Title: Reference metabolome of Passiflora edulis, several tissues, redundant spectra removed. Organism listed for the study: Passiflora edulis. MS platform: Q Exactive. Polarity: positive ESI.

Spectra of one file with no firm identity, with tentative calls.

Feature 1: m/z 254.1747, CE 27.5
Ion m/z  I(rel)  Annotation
79.055  26
93.070  46  C7H9+
98.984  43
107.086  24
108.081  34
122.097  64  C8H12N+
135.117  30
136.112  26
150.128  33
151.135  28
164.143  74  C11H18N+
166.085  20
168.102  21
180.102  34
208.133  20
210.149  1000  C12H20NO2+
212.164  54  C12H22NO2+
254.175  433  C14H24NO3+ precursor
-> Best ion formula, uncertain: C14H24NO3+. Estimated probability 0.76.

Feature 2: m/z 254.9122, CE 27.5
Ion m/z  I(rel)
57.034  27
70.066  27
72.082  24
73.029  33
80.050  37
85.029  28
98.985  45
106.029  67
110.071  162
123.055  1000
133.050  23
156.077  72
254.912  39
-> No formula scored well. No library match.

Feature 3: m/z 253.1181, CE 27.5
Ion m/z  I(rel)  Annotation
57.034  64  C3H5O+
81.045  166  C4H5N2+
81.070  34
95.086  22
98.985  649
109.040  1000  C5H5N2O+
111.056  57  C5H7N2O+
116.995  23
137.034  28
155.045  407  C6H7N2O3+
161.108  22
179.118  28
207.113  24
236.092  78  C12H14NO4+
253.118  320  C12H17N2O4+ precursor
-> Likely formula C12H16N2O4 ([M+H]+, ion C12H17N2O4+). Estimated probability 0.78.

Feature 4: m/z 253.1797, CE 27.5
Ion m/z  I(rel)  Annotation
67.055  192  C5H7+
71.050  416  C4H7O+
81.070  216  C6H9+
93.070  223  C7H9+
95.050  134  C6H7O+
95.086  125  C7H11+
98.985  1000
105.070  219  C8H9+
107.086  355  C8H11+
109.101  331  C8H13+
119.086  162  C9H11+
121.101  241  C9H13+
133.101  126  C10H13+
135.117  119  C10H15+
147.117  189  C11H15+
175.148  118  C13H19+
217.159  119  C15H21O+
235.169  174  C15H23O2+
-> Composition C15H25O3+; not identified further. Estimated probability 1.00.

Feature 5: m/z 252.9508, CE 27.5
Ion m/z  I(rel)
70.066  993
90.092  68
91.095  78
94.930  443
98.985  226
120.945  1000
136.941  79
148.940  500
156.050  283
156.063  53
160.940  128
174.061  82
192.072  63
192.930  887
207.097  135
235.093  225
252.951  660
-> Reads as inorganic or metal-containing ion. Estimated probability 0.80.

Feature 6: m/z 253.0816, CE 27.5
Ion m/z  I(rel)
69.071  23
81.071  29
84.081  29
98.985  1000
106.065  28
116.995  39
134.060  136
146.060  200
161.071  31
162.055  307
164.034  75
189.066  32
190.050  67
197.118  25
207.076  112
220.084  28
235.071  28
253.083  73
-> Likely formula C11H12N2O5 ([M+H]+, ion C11H13N2O5+). Some main peaks are unassigned, so the spectrum may be mixed.

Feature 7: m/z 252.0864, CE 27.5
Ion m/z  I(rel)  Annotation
87.008  22
98.985  69
103.055  76  C8H7+
118.065  104  C8H8N+
120.081  1000  C8H10N+ phenylalanine immonium
146.060  200  C9H8NO+
188.070  164  C11H10NO2+
206.081  572  C11H12NO3+
-> [M+H]+ of C12H13NO5, probably n-carboxyacetyl-d-phenylalanine, O=C(O)CC(=O)NC(Cc1ccccc1)C(=O)O. Estimated probability 0.75.
Possible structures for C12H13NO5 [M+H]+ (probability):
n-carboxyacetyl-d-phenylalanine, O=C(O)CC(=O)NC(Cc1ccccc1)C(=O)O, p=75%
something else, p=25%

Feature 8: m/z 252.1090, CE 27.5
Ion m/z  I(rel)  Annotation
98.985  38
117.055  23
136.062  1000  C5H6N5+
-> [M+H]+ of C10H13N5O3; best candidate, uncertain: Deoxyadenosine, Nc1ncnc2c1ncn2C1CC(O)C(CO)O1. Estimated probability 0.56.
Possible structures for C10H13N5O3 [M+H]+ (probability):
Deoxyadenosine, Nc1ncnc2c1ncn2C1CC(O)C(CO)O1, p=56%
5'-deoxyadenosine, CC1OC(n2cnc3c(N)ncnc32)C(O)C1O, p=5%
something else, p=39%

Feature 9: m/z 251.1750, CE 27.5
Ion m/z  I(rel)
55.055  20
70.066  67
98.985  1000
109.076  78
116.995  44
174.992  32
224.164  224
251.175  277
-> Neutral losses: HCN to 224.164. Fragments with one fitting formula: 109.076 C6H9N2+. No formula scored well. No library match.

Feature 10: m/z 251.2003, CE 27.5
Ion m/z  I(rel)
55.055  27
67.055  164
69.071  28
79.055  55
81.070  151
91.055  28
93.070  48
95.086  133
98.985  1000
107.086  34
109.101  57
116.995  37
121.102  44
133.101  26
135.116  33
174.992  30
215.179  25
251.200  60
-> Composition C16H27O2+; not identified further. Some main peaks are unassigned, so the spectrum may be mixed.

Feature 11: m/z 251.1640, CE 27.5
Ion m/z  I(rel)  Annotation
67.055  205  C5H7+
79.055  130  C6H7+
81.034  261  C5H5O+
81.070  207  C6H9+
91.055  124  C7H7+
93.070  96  C7H9+
95.050  287  C6H7O+
95.086  103  C7H11+
98.985  1000
105.070  108  C8H9+
107.086  51  C8H11+
109.065  73  C7H9O+
119.086  74  C9H11+
121.065  76  C8H9O+
131.086  136  C10H11+
145.101  56  C11H13+
233.154  89  C15H21O2+
251.164  101  C15H23O3+ precursor
-> Composition C15H23O3+; not identified further. Estimated probability 1.00.

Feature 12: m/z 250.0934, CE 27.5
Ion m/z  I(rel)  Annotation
98.985  195
136.062  1000  C5H6N5+
250.093  114  C10H12N5O3+ precursor
-> Best ion formula, uncertain: C10H12N5O3+. Estimated probability 0.62.
Possible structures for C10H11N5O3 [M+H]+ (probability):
Nc1ncnc2c1ncn2C1OC(CO)=CC1O, p=14%
Nc1ncnc2c1ncn2C1OC(CO)C2OC21, p=5%
2-(6-aminopurin-9-yl)-5-methylideneoxolane-3,4-diol, C=C1OC(n2cnc3c(N)ncnc32)C(O)C1O, p=5%
Nc1ncnc2c1ncn2C1OC(CO)C1C=O, p=4%
something else, p=72%

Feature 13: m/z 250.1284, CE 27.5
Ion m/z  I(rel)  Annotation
69.034  35
70.066  50  C4H8N+
85.029  205  C4H5O2+
88.076  1000  C4H10NO+
97.029  36
98.985  433
127.039  26
136.061  52  C4H10NO4+
-> Likely formula C10H19NO6 ([M+H]+, ion C10H20NO6+). Estimated probability 0.86.

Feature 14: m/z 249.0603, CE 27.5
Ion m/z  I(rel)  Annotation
53.039  103  C4H5+
55.019  124  C3H3O+
57.034  129  C3H5O+
61.029  80  C2H5O2+
69.034  929  C4H5O+
71.050  131  C4H7O+
73.029  121  C3H5O2+
81.034  489  C5H5O+
85.029  1000  C4H5O2+
87.008  518  C3H3O3+
97.029  625  C5H5O2+
99.044  340  C5H7O2+
105.018  241  C3H5O4+
109.029  331  C6H5O2+
127.039  642  C6H7O3+
145.049  145  C6H9O4+
159.029  100  C6H7O5+
231.049  82
-> [M+H-H2O]+ of C9H14O9; a weak lead is O=C(O)CC(=O)OCC1OC(O)C(O)C(O)C1O or something close to it. Estimated probability 0.53.
Possible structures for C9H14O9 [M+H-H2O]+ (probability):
O=C(O)CC(=O)OCC1OC(O)C(O)C(O)C1O, p=53%
O=CC(O)C(O)C(O)C(O)COC(=O)CC(=O)O, p=4%
something else, p=43%

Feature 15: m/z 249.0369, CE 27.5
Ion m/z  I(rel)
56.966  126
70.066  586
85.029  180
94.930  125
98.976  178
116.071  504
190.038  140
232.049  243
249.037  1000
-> Fragments with one fitting formula: 116.071 C5H10NO2+, 85.029 C4H5O2+. No formula scored well. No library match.

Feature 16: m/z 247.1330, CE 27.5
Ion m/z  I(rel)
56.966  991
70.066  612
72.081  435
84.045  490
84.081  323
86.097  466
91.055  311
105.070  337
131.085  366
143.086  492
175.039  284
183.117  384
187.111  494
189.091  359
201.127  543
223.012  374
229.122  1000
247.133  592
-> Neutral losses: H2O to 229.122, CH2O2 to 201.127, C2H4O2 to 187.111, CH2O2 + H2O to 183.117. Fragments with one fitting formula: 143.086 C11H11+, 131.085 C10H11+, 105.070 C8H9+, 91.055 C7H7+, 86.097 C5H12N+, 84.081 C5H10N+, 84.045 C4H6NO+. No formula scored well. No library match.

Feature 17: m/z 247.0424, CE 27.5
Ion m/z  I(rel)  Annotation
72.081  35
84.045  8
86.097  30
119.019  19
167.032  15  C6H8NaO4+
187.023  11
187.112  12
189.090  8
201.127  13
229.032  309  C7H10NaO7+
229.122  19
247.042  1000  C7H12NaO8+ precursor
-> Best ion formula, uncertain: C7H12NaO8+. The call may need more than this one scan. Estimated probability 0.56.

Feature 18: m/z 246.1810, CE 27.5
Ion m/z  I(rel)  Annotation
56.966  328
58.066  255  C3H8N+
70.066  287  C4H8N+
72.081  408  C4H10N+
84.045  98  C4H6NO+
84.081  625  C5H10N+
85.029  70  C4H5O2+
86.097  363  C5H12N+
98.976  77
100.076  909  C5H10NO+
117.102  486  C5H13N2O+
118.086  107  C5H12NO2+
119.019  118
129.102  202  C6H13N2O+
130.087  136  C6H12NO2+
147.113  155  C6H15N2O2+
223.013  68
246.181  1000  C11H24N3O3+ precursor
-> Best ion formula, uncertain: C11H24N3O3+. Estimated probability 0.89.

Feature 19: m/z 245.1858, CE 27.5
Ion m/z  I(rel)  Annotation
86.097  1000  C5H12N+
132.102  30
245.186  32  C12H25N2O3+ precursor
-> [M+H]+ of C12H24N2O3; a weak lead is Leucylleucine, CC(C)CC(N)C(=O)NC(CC(C)C)C(=O)O or something close to it. Estimated probability 0.53.
Possible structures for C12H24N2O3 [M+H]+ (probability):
Leucylleucine, CC(C)CC(N)C(=O)NC(CC(C)C)C(=O)O, p=53%
H-Leu-Ile-OH, CCC(C)C(NC(=O)C(N)CC(C)C)C(=O)O, p=7%
H-Ile-Leu-OH, CCC(C)C(N)C(=O)NC(CC(C)C)C(=O)O, p=4%
something else, p=36%

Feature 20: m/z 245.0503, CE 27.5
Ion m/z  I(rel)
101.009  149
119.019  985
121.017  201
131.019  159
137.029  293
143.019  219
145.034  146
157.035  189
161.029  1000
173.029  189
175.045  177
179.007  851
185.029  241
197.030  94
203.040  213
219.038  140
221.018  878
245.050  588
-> Neutral losses: C2H2O to 203.040, C2H4O2 to 185.029. No formula scored well. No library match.

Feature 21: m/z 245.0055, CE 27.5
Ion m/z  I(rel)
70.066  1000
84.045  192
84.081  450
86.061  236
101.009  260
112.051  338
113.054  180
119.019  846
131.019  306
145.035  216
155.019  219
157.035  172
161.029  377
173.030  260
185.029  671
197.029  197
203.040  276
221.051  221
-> Fragments with one fitting formula: 112.051 C4H6N3O+. No formula scored well. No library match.

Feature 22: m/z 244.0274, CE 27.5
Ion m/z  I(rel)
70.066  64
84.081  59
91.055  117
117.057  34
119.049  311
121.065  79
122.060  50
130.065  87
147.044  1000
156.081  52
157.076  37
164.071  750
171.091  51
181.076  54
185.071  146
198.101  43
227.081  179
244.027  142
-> Neutral losses: SO3 to 164.071. Formula candidates: C9H10NO5S+ (60% of fragment height). If right, neutral C9H9NO5S, [M+H]+. Assuming C9H10NO5S+: fragment formulas: 164.071 C9H10NO2+, 147.044 C9H7O2+, 130.065 C9H8N+, 122.060 C7H8NO+, 121.065 C8H9O+, 119.049 C8H7O+, 91.055 C7H7+. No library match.

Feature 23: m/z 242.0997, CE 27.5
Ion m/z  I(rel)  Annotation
56.050  14  C3H6N+
70.066  49  C4H8N+
72.082  16  C4H10N+
72.938  16
83.061  13
84.045  147  C4H6NO+
84.081  44  C5H10N+
86.097  171  C5H12N+
110.071  21
112.037  84  C3H7NNaO2+
129.065  11
129.102  34
132.102  62  C6H14NO2+
153.052  62  C6H10NaO3+
196.097  12
197.128  47
224.089  82  C9H15NNaO4+
242.100  1000  C9H17NNaO5+ precursor
-> [M+Na]+ of C9H17NO5; best candidate, uncertain: pantothenic acid, CC(C)(CO)C(O)C(=O)NCCC(=O)O. Estimated probability 0.63.
Possible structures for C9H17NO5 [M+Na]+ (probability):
pantothenic acid, CC(C)(CO)C(O)C(=O)NCCC(=O)O, p=63%
something else, p=37%

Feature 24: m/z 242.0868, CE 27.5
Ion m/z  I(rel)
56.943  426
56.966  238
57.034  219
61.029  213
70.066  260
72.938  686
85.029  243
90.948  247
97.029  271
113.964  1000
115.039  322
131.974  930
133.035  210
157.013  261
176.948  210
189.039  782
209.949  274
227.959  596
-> Composition C7H16NO8+; not identified further.

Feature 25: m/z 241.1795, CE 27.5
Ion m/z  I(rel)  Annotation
55.055  261  C4H7+
57.034  196  C3H5O+
67.055  693  C5H7+
69.071  266  C5H9+
79.055  348  C6H7+
81.071  1000  C6H9+
83.086  238  C6H11+
85.065  203  C5H9O+
91.055  240  C7H7+
93.070  625  C7H9+
95.086  286  C7H11+
97.065  201  C6H9O+
105.070  167  C8H9+
107.086  378  C8H11+
117.070  175  C9H9+
131.085  195  C10H11+
149.133  503  C11H17+
159.117  235  C12H15+
-> Tentatively the lipid FA 12:2;O ethyl ester (C14H24O3, [M+H]+). Estimated probability 0.56.
